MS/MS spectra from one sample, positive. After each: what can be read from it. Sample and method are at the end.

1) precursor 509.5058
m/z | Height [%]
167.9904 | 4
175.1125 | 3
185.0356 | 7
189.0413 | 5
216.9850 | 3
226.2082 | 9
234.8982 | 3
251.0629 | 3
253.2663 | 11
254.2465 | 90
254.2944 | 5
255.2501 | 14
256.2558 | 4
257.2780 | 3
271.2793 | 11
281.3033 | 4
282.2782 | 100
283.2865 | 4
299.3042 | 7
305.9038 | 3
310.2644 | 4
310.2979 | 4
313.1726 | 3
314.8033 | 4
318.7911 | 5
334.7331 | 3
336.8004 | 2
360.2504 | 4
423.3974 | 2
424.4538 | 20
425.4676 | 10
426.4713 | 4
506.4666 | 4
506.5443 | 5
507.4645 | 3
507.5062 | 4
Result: [M+H]+ of C32H64N2O2; a weak lead is N-[2-(tetradecanoylamino)ethyl]hexadecanamide, CCCCCCCCCCCCCCCC(=O)NCCNC(=O)CCCCCCCCCCCCC or something close to it. This scan alone may not settle the call. Retention time: 9.7 min.
Candidates for C32H64N2O2 [M+H]+, with the chance of each: N-[2-(tetradecanoylamino)ethyl]hexadecanamide, CCCCCCCCCCCCCCCC(=O)NCCNC(=O)CCCCCCCCCCCCC, p=0.69; not listed, p=0.31

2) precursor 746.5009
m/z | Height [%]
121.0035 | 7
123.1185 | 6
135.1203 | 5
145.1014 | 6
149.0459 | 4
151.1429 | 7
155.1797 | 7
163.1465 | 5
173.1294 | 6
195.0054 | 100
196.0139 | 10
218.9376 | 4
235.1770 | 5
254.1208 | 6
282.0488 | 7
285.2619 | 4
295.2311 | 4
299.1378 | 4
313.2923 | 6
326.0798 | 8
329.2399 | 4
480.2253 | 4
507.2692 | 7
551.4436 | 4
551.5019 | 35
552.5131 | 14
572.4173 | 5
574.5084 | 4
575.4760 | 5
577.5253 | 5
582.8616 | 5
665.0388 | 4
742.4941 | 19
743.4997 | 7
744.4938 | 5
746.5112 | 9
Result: By mass alone: 155.1797 C11H23+, 145.1014 C11H13+. No formula scored well. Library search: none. Retention time: 9.5 min.

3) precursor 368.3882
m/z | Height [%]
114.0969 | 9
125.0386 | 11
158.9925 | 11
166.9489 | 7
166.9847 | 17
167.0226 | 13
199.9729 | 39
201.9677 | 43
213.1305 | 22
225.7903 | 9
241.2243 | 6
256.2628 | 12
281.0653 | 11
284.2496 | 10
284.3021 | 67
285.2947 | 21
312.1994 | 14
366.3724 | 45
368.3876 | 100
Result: The ion is C24H50NO+. This scan alone may not settle the call. Some main peaks are unassigned, so the spectrum may be mixed. Retention time: 9.5 min.

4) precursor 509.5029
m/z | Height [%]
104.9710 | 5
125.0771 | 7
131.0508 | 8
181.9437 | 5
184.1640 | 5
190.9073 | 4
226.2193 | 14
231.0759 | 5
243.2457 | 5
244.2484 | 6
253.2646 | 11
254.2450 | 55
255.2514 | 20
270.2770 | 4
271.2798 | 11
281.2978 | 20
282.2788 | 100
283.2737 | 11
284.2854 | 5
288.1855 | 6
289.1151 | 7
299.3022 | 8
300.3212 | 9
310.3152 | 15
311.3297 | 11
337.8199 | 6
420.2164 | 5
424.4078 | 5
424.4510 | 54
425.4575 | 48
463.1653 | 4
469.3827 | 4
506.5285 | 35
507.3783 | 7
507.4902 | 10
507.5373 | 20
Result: [M+H]+ of C32H64N2O2; probably N-[2-(tetradecanoylamino)ethyl]hexadecanamide, CCCCCCCCCCCCCCCC(=O)NCCNC(=O)CCCCCCCCCCCCC or a near isomer. This scan alone may not settle the call. Retention time: 9.7 min.
Candidates for C32H64N2O2 [M+H]+, with the chance of each: N-[2-(tetradecanoylamino)ethyl]hexadecanamide, CCCCCCCCCCCCCCCC(=O)NCCNC(=O)CCCCCCCCCCCCC, p=0.73; not listed, p=0.27

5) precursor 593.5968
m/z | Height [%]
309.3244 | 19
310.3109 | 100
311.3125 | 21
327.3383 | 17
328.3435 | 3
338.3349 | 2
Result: Fragments: 327.3383 C20H43N2O+, 310.3109 C20H40NO+, 309.3244 C20H41N2+. [M+H]+ of C38H76N2O2; probably CCCCCCCCCCCCCCCCCC(=O)NCCNC(=O)CCCCCCCCCCCCCCCCC or a near isomer. Retention time: 9.5 min.
Candidates for C38H76N2O2 [M+H]+, with the chance of each: CCCCCCCCCCCCCCCCCC(=O)NCCNC(=O)CCCCCCCCCCCCCCCCC, p=0.75; not listed, p=0.25

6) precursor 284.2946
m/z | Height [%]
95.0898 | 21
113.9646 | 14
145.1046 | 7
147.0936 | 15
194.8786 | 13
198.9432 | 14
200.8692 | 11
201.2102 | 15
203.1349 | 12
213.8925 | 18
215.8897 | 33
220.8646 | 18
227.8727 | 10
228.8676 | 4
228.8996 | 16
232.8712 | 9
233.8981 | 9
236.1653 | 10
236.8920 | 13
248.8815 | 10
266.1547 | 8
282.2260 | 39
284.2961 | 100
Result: Best ion formula, uncertain: C18H38NO+. Some main peaks are unassigned, so the spectrum may be mixed. Retention time: 9.5 min.

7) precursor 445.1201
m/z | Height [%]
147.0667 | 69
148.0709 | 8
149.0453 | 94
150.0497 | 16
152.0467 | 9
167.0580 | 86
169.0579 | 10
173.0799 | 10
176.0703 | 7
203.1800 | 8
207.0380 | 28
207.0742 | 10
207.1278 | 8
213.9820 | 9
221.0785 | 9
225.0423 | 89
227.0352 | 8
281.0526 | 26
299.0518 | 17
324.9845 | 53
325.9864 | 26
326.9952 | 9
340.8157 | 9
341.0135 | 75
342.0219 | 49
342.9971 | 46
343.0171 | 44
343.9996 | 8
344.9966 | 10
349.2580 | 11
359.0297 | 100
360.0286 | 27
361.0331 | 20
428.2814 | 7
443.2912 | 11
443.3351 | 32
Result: Likely siloxane background ion. Retention time: 9.1 min.

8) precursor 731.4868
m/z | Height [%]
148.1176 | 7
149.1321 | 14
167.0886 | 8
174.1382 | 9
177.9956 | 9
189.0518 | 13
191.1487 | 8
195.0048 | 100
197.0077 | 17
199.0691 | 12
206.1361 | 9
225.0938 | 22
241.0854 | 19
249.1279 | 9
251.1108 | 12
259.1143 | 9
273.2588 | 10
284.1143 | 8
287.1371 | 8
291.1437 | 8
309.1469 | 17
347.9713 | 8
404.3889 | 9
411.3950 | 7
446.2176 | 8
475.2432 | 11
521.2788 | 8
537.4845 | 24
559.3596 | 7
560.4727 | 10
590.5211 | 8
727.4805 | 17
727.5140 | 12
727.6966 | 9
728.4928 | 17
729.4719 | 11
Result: Best ion formula, uncertain: C37H73NaO10P+. Retention time: 9.3 min.

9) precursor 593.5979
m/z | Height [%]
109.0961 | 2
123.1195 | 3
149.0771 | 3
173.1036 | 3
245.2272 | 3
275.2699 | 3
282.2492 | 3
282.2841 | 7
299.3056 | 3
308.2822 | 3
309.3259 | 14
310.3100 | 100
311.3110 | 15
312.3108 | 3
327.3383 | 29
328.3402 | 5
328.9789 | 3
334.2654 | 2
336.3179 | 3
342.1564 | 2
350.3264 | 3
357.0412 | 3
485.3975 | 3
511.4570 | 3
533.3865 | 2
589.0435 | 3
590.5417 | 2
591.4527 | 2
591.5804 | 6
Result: Main product ions: 327.3383 C20H43N2O+, 310.3100 C20H40NO+, 309.3259 C20H41N2+. [M+H]+ of C38H76N2O2; probably CCCCCCCCCCCCCCCCCC(=O)NCCNC(=O)CCCCCCCCCCCCCCCCC or a near isomer. Retention time: 9.5 min.
Candidates for C38H76N2O2 [M+H]+, with the chance of each: CCCCCCCCCCCCCCCCCC(=O)NCCNC(=O)CCCCCCCCCCCCCCCCC, p=0.72; not listed, p=0.28

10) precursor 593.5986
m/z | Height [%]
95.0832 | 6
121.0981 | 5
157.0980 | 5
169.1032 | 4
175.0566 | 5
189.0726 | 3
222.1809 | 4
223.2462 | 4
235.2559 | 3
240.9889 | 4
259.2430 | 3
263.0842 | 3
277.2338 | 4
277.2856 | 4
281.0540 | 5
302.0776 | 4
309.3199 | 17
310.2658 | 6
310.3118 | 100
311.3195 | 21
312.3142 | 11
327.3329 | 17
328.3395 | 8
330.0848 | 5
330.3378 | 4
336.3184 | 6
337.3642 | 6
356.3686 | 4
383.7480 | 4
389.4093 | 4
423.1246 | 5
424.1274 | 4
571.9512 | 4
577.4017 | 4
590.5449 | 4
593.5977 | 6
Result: Peaks explained: 310.3118 C20H40NO+, 157.0980 C7H13N2O2+, 121.0981 C4H13N2O2+. [M+H]+ of C38H76N2O2; a weak lead is CCCCCCCCCCCCCCCCCC(=O)NCCNC(=O)CCCCCCCCCCCCCCCCC or something close to it. Retention time: 9.4 min.
Candidates for C38H76N2O2 [M+H]+, with the chance of each: CCCCCCCCCCCCCCCCCC(=O)NCCNC(=O)CCCCCCCCCCCCCCCCC, p=0.51; not listed, p=0.49

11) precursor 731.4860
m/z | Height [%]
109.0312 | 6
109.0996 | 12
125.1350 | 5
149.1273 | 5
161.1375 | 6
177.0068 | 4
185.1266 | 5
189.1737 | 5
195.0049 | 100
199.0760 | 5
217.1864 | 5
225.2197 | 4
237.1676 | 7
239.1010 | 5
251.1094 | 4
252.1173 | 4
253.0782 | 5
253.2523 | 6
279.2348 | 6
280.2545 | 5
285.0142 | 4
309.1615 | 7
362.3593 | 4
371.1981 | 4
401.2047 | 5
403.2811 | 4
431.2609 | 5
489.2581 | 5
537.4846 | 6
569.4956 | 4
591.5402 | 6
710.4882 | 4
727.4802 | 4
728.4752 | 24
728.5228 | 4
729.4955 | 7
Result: Best ion formula, uncertain: C37H73NaO10P+. Retention time: 9.2 min.

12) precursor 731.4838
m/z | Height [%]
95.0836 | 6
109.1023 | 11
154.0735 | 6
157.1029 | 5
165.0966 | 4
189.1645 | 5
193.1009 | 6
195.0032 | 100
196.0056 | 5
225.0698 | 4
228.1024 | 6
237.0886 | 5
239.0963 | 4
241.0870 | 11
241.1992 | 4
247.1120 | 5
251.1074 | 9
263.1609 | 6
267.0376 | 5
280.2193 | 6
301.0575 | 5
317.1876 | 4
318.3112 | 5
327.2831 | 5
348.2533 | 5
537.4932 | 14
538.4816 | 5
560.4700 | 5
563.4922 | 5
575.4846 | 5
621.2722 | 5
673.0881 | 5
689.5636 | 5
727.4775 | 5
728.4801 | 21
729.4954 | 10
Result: Peaks explained: 263.1609 C14H24NaO3+, 251.1074 C17H15O2+, 241.0870 C15H13O3+, 109.1023 C8H13+. C37H73NaO10P+; most likely C37H73O10P as [M+Na]+. No structure assigned. Retention time: 9.3 min.

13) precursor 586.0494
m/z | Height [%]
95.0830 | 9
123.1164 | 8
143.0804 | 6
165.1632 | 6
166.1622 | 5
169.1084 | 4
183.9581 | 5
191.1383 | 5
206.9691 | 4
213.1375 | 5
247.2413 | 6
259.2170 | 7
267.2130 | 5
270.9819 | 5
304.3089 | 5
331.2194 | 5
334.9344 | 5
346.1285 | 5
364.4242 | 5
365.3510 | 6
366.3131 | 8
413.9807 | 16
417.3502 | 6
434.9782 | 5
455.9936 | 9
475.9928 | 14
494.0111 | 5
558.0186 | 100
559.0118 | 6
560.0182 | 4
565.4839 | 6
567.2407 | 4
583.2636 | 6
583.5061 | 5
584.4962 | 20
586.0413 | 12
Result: Losses from the precursor: C2H4 to 558.0186. By mass alone: 165.1632 C12H21+, 123.1164 C9H15+. No formula scored well. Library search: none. Retention time: 9.2 min.

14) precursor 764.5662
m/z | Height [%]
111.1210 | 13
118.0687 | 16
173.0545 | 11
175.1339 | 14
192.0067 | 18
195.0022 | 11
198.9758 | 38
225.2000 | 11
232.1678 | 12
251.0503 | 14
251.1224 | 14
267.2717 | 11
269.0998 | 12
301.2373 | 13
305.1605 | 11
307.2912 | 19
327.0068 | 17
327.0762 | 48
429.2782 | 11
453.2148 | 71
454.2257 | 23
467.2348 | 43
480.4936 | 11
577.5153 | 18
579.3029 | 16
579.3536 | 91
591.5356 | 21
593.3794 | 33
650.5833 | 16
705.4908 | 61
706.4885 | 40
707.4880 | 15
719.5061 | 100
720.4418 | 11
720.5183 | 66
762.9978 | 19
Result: Losses from the precursor: C2H7N to 719.5061, C3H9N to 705.4908. By mass alone: 173.0545 C6H9N2O4+. No formula scored well. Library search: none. Retention time: 9.4 min.

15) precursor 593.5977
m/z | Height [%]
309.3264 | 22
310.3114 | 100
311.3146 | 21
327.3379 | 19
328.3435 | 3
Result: Peaks explained: 327.3379 C20H43N2O+, 310.3114 C20H40NO+, 309.3264 C20H41N2+. [M+H]+ of C38H76N2O2; probably CCCCCCCCCCCCCCCCCC(=O)NCCNC(=O)CCCCCCCCCCCCCCCCC or a near isomer. Retention time: 9.5 min.
Candidates for C38H76N2O2 [M+H]+, with the chance of each: CCCCCCCCCCCCCCCCCC(=O)NCCNC(=O)CCCCCCCCCCCCCCCCC, p=0.75; not listed, p=0.25

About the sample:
Acquired on: maXis
Run details: method: C18 UHPLC, maXis Q-TOF ESI; run type: blank
Project: 20180213 NSF FGA metadata MassIVE
MassIVE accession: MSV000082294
